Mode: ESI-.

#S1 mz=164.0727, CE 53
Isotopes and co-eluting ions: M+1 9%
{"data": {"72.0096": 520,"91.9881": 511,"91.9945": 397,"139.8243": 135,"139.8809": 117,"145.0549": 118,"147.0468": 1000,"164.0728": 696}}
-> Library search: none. Formula: undetermined. Neutral losses: NH3 to 147.0468. Low-mass fragments fit 72.0096 C2H2NO2-. Retention time: 496 s.

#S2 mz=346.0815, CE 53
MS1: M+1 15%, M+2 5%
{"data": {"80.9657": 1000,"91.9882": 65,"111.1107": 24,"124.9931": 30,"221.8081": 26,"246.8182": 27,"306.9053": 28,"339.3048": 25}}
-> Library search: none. Ranked ion formulas (unconfirmed): C10H20NO10S- (45% of fragment height). Retention time: 482 s.

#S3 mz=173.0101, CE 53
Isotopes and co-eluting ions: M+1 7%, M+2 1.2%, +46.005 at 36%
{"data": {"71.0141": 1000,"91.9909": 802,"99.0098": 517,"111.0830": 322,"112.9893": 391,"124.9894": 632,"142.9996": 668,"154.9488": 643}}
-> Best ion formula, uncertain: C6H5O6-. (p = 0.89). Retention time: 512 s.
Peak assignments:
- 71.0141 C3H3O2-
- 99.0098 C4H3O3- (loss of C2H2O3)
- 142.9996 C5H3O5- (loss of CH2O)

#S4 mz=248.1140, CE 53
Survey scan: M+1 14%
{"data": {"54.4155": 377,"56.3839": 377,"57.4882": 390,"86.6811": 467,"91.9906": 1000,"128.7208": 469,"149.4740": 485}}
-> Best ion formula, uncertain: C10H18NO6-. A better scan would help confirm this. Much of the strong signal is not assigned to this ion. Retention time: 506 s.

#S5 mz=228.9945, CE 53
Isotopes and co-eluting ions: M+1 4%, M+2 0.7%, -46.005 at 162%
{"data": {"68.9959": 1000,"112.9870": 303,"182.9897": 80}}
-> Best ion formula, uncertain: C4H3F6O4-. (p = 0.84). Retention time: 509 s.
Peak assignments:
- 68.9959 CF3-
- 182.9897 C3HF6O2- (loss of CH2O2)

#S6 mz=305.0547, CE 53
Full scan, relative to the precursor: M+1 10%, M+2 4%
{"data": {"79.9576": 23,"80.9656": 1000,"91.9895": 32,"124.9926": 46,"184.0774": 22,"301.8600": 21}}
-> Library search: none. Ranked ion formulas (unconfirmed): C8H17O10S- (59% of fragment height). Retention time: 482 s.

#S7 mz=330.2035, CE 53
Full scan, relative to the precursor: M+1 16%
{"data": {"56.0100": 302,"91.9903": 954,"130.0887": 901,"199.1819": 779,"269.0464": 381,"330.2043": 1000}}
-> Ion C15H28N3O5-, likely [M-H]- of C15H29N3O5; structure open. A better scan would help confirm this. (p = 0.92). Retention time: 506 s.
Peak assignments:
- 199.1819 C11H23N2O-
- 330.2043 C15H28N3O5- (precursor)

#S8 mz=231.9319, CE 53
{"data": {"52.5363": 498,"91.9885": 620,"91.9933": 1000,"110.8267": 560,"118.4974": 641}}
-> Likely inorganic or metal-containing ion. A better scan would help confirm this. (p = 0.78). Retention time: 483 s.

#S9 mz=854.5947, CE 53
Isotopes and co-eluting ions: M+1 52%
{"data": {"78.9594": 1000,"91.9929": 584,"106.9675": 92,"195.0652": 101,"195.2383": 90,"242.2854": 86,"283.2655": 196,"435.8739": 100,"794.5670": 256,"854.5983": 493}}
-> Ion C47H85NO10P-, likely [M+HCOO]- of C46H84NO8P; structure open. A better scan would help confirm this. (p = 0.71). Retention time: 486 s.
Peak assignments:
- 78.9594 O3P-
- 242.2854 C16H36N-
- 283.2655 C18H35O2-
- 854.5983 C47H85NO10P- (precursor)

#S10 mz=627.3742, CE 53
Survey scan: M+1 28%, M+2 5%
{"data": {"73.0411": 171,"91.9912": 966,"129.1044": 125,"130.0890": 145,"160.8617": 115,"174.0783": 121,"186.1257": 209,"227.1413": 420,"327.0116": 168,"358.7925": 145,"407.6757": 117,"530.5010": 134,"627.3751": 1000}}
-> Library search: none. Formula: undetermined. Low-mass fragments fit 174.0783 C8H8N5-, 73.0411 C2H5N2O-. Retention time: 496 s.

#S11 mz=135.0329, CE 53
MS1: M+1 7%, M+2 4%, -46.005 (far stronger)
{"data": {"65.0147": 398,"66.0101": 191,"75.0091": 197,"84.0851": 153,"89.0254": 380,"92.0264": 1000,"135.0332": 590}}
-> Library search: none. Formula: undetermined. Neutral losses: HNCO to 92.0264. Retention time: 509 s.

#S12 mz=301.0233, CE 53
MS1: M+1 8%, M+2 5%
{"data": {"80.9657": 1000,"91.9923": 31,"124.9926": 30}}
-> Ion C8H13O10S-, likely [M-H]- of C8H14O10S; structure open. (p = 0.74). Retention time: 482 s.
Peak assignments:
- 80.9657 HO3S-

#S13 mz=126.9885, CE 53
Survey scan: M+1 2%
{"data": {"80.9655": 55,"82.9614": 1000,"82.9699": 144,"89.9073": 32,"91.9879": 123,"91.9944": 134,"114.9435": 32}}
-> Likely inorganic or metal-containing ion. (p = 0.80). Retention time: 486 s.

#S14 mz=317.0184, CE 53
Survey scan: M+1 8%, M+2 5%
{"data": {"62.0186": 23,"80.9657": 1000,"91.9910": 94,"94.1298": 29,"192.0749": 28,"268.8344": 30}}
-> Best ion formula, uncertain: C8H13O11S-. A better scan would help confirm this. (p = 0.80). Retention time: 482 s.
Peak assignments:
- 80.9657 HO3S-

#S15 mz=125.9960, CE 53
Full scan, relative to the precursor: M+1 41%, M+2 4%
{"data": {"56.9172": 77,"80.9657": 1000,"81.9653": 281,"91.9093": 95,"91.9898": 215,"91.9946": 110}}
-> Likely inorganic or metal-containing ion. (p = 0.80). Retention time: 490 s.

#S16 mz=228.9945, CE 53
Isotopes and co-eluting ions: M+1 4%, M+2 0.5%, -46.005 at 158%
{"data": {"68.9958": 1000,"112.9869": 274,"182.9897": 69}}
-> Best ion formula, uncertain: C4H3F6O4-. (p = 0.84). Retention time: 486 s.
Peak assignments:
- 68.9958 CF3-
- 182.9897 C3HF6O2- (loss of CH2O2)

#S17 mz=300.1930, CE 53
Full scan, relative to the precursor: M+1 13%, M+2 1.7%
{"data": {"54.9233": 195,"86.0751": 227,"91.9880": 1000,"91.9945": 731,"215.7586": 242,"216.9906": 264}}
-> Ion formula C14H26N3O4-; adduct and structure open. A better scan would help confirm this. Much of the strong signal is not assigned to this ion. Retention time: 496 s.

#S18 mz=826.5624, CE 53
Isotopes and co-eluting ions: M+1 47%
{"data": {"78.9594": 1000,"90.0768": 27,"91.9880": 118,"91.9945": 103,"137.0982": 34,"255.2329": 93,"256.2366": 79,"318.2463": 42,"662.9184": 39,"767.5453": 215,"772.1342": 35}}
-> Best ion formula, uncertain: C45H81NO10P-. A better scan would help confirm this. (p = 0.69). Retention time: 489 s.
Peak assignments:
- 78.9594 O3P-
- 255.2329 C16H31O2-

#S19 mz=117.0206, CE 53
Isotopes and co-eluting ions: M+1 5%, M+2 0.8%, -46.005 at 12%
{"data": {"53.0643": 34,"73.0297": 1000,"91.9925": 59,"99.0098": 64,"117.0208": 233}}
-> Ion formula C5HN4-; adduct and structure open. This ion alone may not settle the call. Retention time: 499 s.

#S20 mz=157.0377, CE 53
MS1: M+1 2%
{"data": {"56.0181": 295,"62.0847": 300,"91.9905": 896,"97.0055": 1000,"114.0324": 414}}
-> Best ion formula, uncertain: C4H5N4O3-. Much of the strong signal is not assigned to this ion. Retention time: 503 s.

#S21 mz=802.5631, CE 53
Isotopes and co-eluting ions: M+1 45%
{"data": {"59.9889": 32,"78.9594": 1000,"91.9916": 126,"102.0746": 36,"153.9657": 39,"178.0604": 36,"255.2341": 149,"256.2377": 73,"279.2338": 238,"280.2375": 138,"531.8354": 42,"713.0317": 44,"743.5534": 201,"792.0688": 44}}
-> Ion C43H81NO10P-, likely [M+HCOO]- of C42H80NO8P; structure open. A better scan would help confirm this. (p = 0.81). Retention time: 496 s.
Peak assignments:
- 78.9594 O3P-
- 255.2341 C16H31O2-
- 279.2338 C18H31O2-

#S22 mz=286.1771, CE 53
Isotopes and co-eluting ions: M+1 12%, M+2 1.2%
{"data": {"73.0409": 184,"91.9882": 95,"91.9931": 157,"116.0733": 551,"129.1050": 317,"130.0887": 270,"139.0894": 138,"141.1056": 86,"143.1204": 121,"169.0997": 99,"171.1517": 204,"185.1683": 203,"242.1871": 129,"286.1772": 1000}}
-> Best ion formula, uncertain: C13H24N3O4-. A better scan would help confirm this. Retention time: 512 s.

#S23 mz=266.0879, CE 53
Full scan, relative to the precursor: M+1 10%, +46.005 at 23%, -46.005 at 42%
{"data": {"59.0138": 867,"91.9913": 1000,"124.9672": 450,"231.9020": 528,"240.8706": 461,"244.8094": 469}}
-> Ion formula C9H16NO8-; adduct and structure open. A better scan would help confirm this. Much of the strong signal is not assigned to this ion. Retention time: 483 s.

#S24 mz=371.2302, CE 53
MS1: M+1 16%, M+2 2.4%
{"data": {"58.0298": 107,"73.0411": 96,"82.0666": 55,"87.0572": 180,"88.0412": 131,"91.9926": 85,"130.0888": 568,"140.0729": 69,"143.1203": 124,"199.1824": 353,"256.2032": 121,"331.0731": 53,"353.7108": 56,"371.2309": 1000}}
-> Ion C17H31N4O5-, likely [M-H]- of C17H32N4O5; structure open. (p = 0.77). Retention time: 512 s.
Peak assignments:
- 58.0298 C2H4NO-
- 73.0411 C2H5N2O-
- 82.0666 C5H8N-
- 87.0572 C3H7N2O-
- 88.0412 C3H6NO2-
- 199.1824 C11H23N2O-
- 256.2032 C13H26N3O2-
- 371.2309 C17H31N4O5- (precursor)

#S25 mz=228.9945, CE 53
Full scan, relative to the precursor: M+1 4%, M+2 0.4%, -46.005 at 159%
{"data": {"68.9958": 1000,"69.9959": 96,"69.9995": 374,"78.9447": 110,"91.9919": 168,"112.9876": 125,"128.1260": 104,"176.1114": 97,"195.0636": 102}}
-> Ion formula C4H3F6O4-; adduct and structure open. Likely class: Organooxygen compounds. A better scan would help confirm this. (p = 0.97). Retention time: 506 s.
Peak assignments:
- 68.9958 CF3-

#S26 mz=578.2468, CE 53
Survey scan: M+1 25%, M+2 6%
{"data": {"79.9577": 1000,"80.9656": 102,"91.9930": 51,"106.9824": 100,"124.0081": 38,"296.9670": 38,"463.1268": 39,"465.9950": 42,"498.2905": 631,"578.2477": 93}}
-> [M-H]- of C26H45NO9S2; probably Taurochenodeoxycholic acid 3-sulfate, CC(CCC(=O)NCCS(=O)(=O)O)C1CCC2C3C(O)CC4CC(OS(=O)(=O)O)CCC4(C)C3CCC12C or a near isomer. (p = 0.75). Retention time: 483 s.
Candidates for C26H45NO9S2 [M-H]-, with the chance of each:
- Taurochenodeoxycholic acid 3-sulfate, CC(CCC(=O)NCCS(=O)(=O)O)C1CCC2C3C(O)CC4CC(OS(=O)(=O)O)CCC4(C)C3CCC12C, p=19%
- Taurochenodeoxycholic acid 7-sulfate, CC(CCC(=O)NCCS(=O)(=O)O)C1CCC2C3C(OS(=O)(=O)O)CC4CC(O)CCC4(C)C3CCC12C, p=18%
- taurodeoxycholic acid 3-sulfate, CC(CCC(=O)NCCS(=O)(=O)O)C1CCC2C3CCC4CC(OS(=O)(=O)O)CCC4(C)C3CC(O)C12C, p=11%
- not listed, p=52%
Peak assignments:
- 80.9656 HO3S-
- 498.2905 C26H44NO6S- (loss of SO3)
- 578.2477 C26H44NO9S2- (precursor)

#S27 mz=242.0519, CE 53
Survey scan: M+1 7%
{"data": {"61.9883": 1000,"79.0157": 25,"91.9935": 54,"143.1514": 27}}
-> Best ion formula, uncertain: C6H12NO9-. A better scan would help confirm this. (p = 0.72). Retention time: 480 s.

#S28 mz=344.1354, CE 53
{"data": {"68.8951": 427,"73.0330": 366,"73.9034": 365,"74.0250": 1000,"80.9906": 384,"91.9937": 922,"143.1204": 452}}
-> Ion formula C15H22NO8-; adduct and structure open. A better scan would help confirm this. Much of the strong signal is not assigned to this ion. The spectrum may be mixed. Retention time: 500 s.

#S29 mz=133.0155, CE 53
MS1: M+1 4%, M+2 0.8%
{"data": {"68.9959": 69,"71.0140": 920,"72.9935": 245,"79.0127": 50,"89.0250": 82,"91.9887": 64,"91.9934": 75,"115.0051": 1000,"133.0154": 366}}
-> Best ion formula, uncertain: C5HN4O-. A better scan would help confirm this. Retention time: 502 s.

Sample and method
MS platform: Thermo Q Exactive Orbitrap
Preparation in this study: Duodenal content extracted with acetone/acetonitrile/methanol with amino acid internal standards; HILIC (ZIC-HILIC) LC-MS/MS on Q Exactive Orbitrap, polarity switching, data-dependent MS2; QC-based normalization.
Run type: pooled QC
Run details: chromatography: HILIC; Merck SeQuant ZIC-HILIC (150 x 2.1 mm, 5 µm); material: Duodenum
Title: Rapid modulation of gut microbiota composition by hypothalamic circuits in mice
